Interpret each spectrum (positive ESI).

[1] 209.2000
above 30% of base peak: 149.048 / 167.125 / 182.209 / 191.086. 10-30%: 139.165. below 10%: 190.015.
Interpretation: Tentative composition C13H25N2+. This scan alone may not settle the call. Much of the strong signal is not assigned to this ion. Eluted at 26.6 min.

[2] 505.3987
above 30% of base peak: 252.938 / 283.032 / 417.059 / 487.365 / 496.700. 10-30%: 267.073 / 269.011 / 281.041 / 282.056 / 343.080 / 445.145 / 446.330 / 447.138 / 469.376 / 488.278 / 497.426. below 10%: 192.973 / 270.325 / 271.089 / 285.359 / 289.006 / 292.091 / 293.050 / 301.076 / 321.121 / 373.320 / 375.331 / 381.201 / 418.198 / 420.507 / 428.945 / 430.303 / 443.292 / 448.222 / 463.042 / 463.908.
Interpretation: Tentative composition C30H53N2O4+. This scan alone may not settle the call. Much of the strong signal is not assigned to this ion. Eluted at 27.6 min.

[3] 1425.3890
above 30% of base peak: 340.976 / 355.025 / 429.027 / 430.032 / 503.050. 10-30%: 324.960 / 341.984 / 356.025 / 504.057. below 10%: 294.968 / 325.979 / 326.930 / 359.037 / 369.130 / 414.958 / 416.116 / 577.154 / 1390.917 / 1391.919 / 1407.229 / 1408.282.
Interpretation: Likely siloxane background ion. This scan alone may not settle the call. Eluted at 26.6 min.

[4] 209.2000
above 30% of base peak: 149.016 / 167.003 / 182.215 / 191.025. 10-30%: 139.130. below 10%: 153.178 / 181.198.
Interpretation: Tentative composition C13H25N2+. This scan alone may not settle the call. Much of the strong signal is not assigned to this ion. Eluted at 28.0 min.

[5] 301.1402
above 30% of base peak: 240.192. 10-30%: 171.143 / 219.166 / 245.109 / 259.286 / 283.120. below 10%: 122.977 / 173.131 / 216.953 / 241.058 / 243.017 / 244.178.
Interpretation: Tentative composition C16H22NaO4+. This scan alone may not settle the call. Eluted at 27.8 min.

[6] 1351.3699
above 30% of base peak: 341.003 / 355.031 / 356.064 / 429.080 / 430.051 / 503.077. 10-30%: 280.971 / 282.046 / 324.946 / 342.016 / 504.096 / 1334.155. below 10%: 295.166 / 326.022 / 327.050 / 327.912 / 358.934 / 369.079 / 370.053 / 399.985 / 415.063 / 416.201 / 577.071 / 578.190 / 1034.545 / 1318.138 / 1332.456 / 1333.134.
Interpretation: Likely siloxane background ion. This scan alone may not settle the call. Eluted at 26.5 min.

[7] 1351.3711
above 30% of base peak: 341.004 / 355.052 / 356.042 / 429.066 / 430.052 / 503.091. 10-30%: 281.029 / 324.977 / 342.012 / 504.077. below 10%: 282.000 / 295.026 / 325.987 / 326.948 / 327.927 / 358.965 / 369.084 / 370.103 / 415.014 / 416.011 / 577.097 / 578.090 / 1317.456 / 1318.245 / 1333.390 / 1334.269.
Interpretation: Likely siloxane background ion. This scan alone may not settle the call. Eluted at 26.3 min.

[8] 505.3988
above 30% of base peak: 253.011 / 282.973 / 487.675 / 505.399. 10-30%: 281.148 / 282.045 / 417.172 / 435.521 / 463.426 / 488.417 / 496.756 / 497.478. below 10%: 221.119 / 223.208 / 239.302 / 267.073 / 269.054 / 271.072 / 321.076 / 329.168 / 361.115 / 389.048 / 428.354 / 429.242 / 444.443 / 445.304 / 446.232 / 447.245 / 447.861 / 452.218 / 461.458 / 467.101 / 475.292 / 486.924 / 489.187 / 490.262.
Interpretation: Tentative composition C30H53N2O4+. This scan alone may not settle the call. Much of the strong signal is not assigned to this ion. Eluted at 27.8 min.

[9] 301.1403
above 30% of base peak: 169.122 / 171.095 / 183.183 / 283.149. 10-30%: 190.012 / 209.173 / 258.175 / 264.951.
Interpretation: Tentative composition C16H22NaO4+. This scan alone may not settle the call. Eluted at 28.0 min.

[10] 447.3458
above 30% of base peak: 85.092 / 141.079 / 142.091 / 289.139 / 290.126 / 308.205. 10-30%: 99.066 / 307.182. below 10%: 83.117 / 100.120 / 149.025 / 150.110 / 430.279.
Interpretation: Tentative composition C28H47O4+. This scan alone may not settle the call. Much of the strong signal is not assigned to this ion. Eluted at 28.1 min.

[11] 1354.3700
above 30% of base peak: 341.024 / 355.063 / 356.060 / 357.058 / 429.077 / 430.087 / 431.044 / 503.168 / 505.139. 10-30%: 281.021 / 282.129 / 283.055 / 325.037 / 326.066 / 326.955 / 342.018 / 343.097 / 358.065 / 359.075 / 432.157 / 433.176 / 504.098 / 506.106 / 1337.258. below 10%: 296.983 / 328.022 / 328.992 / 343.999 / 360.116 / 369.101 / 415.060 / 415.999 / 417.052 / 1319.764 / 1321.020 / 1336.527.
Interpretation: Likely siloxane background ion. This scan alone may not settle the call. Eluted at 26.4 min.

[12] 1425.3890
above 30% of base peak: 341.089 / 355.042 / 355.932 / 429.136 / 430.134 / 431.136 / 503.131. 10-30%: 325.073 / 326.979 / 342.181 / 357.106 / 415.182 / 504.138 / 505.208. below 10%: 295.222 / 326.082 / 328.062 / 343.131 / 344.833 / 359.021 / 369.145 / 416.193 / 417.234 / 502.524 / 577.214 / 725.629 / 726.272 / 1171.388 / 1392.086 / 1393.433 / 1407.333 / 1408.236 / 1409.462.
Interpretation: Likely siloxane background ion. This scan alone may not settle the call. Eluted at 26.7 min.

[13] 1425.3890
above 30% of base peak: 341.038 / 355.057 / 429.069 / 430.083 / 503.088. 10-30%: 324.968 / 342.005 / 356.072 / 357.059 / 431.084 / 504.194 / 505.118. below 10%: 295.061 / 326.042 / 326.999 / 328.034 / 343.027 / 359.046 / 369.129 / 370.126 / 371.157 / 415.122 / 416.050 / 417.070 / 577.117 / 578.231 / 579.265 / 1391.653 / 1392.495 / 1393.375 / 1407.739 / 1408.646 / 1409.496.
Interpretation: Likely siloxane background ion. This scan alone may not settle the call. Eluted at 26.6 min.

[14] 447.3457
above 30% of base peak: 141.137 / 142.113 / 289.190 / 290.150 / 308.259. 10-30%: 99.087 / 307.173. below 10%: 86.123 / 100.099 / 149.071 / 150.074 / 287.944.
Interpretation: Tentative composition C28H47O4+. This scan alone may not settle the call. Much of the strong signal is not assigned to this ion. Eluted at 27.8 min.

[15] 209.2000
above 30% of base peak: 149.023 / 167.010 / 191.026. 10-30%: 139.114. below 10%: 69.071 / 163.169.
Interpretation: Tentative composition C13H25N2+. This scan alone may not settle the call. Much of the strong signal is not assigned to this ion. Eluted at 27.6 min.

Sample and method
Mass spectrometer: LTQ Velos ETD
Run type: blank
Method: LC-MS/MS lipidomics, positive mode
Project: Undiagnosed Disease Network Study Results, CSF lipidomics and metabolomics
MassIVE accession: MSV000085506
